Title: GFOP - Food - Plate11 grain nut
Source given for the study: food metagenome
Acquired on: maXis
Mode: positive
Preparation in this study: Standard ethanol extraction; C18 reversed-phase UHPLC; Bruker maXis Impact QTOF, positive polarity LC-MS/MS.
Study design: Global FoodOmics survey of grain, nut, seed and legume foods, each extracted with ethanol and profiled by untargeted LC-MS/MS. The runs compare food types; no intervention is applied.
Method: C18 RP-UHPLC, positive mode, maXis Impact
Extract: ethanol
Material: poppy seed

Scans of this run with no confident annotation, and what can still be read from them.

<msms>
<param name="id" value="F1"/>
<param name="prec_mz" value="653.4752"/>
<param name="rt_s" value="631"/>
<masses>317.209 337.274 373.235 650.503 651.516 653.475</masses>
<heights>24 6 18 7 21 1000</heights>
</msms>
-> Tentative composition C39H66NaO6+. Estimated probability 0.51.
Annotated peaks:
- 317.209 C18H30NaO3+
- 337.274 C21H37O3+
- 373.235 C21H34NaO4+
- 653.475 C39H66NaO6+ (precursor)

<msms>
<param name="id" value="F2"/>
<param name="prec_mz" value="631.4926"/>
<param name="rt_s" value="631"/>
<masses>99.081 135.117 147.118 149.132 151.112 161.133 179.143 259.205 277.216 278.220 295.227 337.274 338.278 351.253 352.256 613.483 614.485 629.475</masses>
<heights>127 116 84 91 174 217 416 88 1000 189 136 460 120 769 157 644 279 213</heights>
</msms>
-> Tentative composition C39H67O6+.
Annotated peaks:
- 99.081 C6H11O+
- 135.117 C10H15+
- 147.118 C11H15+
- 149.132 C11H17+
- 151.112 C10H15O+
- 161.133 C12H17+
- 179.143 C12H19O+
- 277.216 C18H29O2+
- 295.227 C18H31O3+
- 337.274 C21H37O3+
- 351.253 C21H35O4+
- 613.483 C39H65O5+ (loss of H2O)

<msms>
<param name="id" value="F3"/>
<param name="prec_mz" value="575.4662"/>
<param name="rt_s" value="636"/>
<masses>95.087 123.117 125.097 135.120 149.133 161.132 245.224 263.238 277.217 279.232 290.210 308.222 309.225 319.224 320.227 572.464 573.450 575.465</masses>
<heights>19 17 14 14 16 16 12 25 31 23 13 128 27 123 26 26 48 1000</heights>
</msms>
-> By mass alone: 161.132 C12H17+, 149.133 C11H17+, 123.117 C9H15+. Formula: undetermined. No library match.

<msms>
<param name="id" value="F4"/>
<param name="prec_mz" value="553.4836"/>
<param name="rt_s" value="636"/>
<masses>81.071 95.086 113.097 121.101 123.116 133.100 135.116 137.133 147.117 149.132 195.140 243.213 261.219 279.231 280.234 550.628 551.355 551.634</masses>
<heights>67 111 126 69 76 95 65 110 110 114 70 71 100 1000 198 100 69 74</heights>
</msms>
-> Tentative composition C34H65O5+. This ion alone may not settle the call.

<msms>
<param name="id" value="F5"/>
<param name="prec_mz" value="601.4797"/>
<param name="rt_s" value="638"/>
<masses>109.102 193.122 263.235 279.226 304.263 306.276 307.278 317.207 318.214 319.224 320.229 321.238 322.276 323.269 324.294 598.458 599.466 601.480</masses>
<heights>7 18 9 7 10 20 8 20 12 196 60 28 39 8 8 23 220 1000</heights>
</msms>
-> C36H66NaO5+; most likely C36H66O5 as [M+Na]+. No structure assigned.

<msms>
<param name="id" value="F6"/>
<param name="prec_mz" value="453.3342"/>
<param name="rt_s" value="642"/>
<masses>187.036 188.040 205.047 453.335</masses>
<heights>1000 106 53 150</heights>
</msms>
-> Tentative composition C28H46NaO3+. Estimated probability 0.58.
Annotated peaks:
- 187.036 C9H8NaO3+
- 453.335 C28H46NaO3+ (precursor)
Chance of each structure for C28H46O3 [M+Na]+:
- 0.11 Cc1c(O)cc2c(c1C=O)OC(C)(CCCC(C)CCCC(C)CCCC(C)C)CC2
- 0.10 Cc1cc(O)c(C=O)c2c1OC(C)(CCCC(C)CCCC(C)CCCC(C)C)CC2
- 0.06 CC(=O)c1c(O)ccc2c1OC(C)(CCCC(C)CCCC(C)CCCC(C)C)CC2
- 0.04 CC(=O)c1cc2c(cc1O)OC(C)(CCCC(C)CCCC(C)CCCC(C)C)CC2
- 0.69 other

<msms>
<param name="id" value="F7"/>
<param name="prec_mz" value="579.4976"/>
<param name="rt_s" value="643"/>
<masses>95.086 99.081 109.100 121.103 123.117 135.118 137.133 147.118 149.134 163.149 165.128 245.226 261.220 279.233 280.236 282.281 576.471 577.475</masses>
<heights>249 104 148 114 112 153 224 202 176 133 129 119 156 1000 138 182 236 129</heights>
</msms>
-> Tentative composition C36H67O5+. Estimated probability 0.68.
Annotated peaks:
- 95.086 C7H11+
- 99.081 C6H11O+
- 123.117 C9H15+
- 135.118 C10H15+
- 137.133 C10H17+
- 147.118 C11H15+
- 163.149 C12H19+
- 165.128 C11H17O+
- 245.226 C18H29+
- 279.233 C18H31O2+

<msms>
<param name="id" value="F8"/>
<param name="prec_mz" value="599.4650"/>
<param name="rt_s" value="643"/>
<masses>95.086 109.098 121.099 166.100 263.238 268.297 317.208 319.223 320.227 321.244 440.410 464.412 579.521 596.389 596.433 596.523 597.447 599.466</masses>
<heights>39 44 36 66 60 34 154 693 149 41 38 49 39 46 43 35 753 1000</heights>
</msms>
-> Tentative composition C36H64NaO5+. A better scan would help confirm this.

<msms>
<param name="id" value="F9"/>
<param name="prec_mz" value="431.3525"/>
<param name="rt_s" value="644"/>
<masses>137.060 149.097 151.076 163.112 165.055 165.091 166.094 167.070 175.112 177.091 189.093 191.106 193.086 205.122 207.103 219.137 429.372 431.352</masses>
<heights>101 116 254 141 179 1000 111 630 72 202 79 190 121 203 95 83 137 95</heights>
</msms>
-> Tentative composition C28H47O3+. A better scan would help confirm this. Estimated probability 0.70.
Annotated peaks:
- 137.060 C8H9O2+
- 149.097 C10H13O+
- 151.076 C9H11O2+
- 163.112 C11H15O+
- 165.055 C9H9O3+
- 165.091 C10H13O2+
- 167.070 C9H11O3+
- 175.112 C12H15O+
- 177.091 C11H13O2+
- 193.086 C11H13O3+
- 205.122 C13H17O2+
- 207.103 C12H15O3+
- 431.352 C28H47O3+ (precursor)
Chance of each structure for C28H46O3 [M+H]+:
- 0.07 CC1=C(C)C2=C(CCC(C)(CCCC(C)CCCC(C)CCCC(C)C)O2)C(=O)C1=O
- 0.04 CC(=CCC1=C(O)C(C)=C(C)C(=O)C1=O)CCCC(C)CCCC(C)CCCC(C)C
- 0.03 Cc1c(O)cc2c(c1C)OC(C)(CCCC(C)CCCC(C)CCCC(C)C)CC2=O
- 0.86 other

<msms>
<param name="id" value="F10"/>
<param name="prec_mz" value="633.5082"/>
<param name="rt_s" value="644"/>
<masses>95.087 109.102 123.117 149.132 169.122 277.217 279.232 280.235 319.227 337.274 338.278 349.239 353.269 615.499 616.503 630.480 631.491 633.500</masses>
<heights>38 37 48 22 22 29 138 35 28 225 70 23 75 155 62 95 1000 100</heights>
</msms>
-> Tentative composition C39H69O6+. A better scan would help confirm this.

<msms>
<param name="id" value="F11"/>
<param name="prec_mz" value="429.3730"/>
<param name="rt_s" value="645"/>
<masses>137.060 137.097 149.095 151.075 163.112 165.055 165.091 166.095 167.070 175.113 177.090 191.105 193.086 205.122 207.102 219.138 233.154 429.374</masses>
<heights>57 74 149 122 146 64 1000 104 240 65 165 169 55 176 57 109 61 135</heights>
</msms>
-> Tentative composition C29H49O2+. Estimated probability 0.58.
Annotated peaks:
- 137.060 C8H9O2+
- 137.097 C9H13O+
- 151.075 C9H11O2+
- 163.112 C11H15O+
- 165.091 C10H13O2+
- 175.113 C12H15O+
- 219.138 C14H19O2+
- 233.154 C15H21O2+
- 429.374 C29H49O2+ (precursor)
Chance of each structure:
- 0.30 Cc1c(C)c2c(c(C)c1O)C=CC(C)(CCCC(C)CCCC(C)CCCC(C)C)O2 as [M+H]+
- 0.07 Tocopherylquinone, CC1=C(C)C(=O)C(CCC(C)(O)CCCC(C)CCCC(C)CCCC(C)C)=C(C)C1=O as [M+H-H2O]+
- 0.63 other

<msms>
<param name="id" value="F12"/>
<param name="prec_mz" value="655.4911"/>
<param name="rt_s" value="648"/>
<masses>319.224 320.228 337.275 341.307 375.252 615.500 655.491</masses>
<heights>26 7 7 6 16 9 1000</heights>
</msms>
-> Tentative composition C39H68NaO6+. Estimated probability 0.78.
Annotated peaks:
- 337.275 C21H37O3+
- 341.307 C21H41O3+
- 375.252 C21H36NaO4+
- 615.500 C39H67O5+ (loss of HNaO)
- 655.491 C39H68NaO6+ (precursor)

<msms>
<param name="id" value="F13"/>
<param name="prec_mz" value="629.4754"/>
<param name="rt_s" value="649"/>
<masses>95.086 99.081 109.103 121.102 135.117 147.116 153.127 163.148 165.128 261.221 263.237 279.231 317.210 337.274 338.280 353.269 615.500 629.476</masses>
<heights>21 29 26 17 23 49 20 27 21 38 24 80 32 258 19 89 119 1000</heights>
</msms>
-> Tentative composition C37H66NaO6+.
Annotated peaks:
- 95.086 C7H11+
- 99.081 C6H11O+
- 121.102 C9H13+
- 135.117 C10H15+
- 163.148 C12H19+
- 165.128 C11H17O+
- 261.221 C18H29O+
- 263.237 C18H31O+
- 317.210 C18H30NaO3+
- 337.274 C21H37O3+
- 353.269 C21H37O4+
- 629.476 C37H66NaO6+ (precursor)

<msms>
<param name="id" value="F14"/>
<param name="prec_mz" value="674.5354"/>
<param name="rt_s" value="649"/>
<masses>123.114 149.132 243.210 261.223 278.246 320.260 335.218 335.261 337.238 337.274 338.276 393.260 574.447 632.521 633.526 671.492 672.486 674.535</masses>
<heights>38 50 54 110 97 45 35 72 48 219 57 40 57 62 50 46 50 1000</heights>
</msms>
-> Tentative composition C41H72NO6+.

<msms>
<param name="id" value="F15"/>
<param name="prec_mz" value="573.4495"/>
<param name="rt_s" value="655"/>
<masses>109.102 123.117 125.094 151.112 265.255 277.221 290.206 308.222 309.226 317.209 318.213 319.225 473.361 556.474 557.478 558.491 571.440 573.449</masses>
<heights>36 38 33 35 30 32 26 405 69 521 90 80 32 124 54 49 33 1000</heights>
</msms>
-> By mass alone: 151.112 C10H15O+, 123.117 C9H15+, 109.102 C8H13+. Formula: undetermined. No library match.
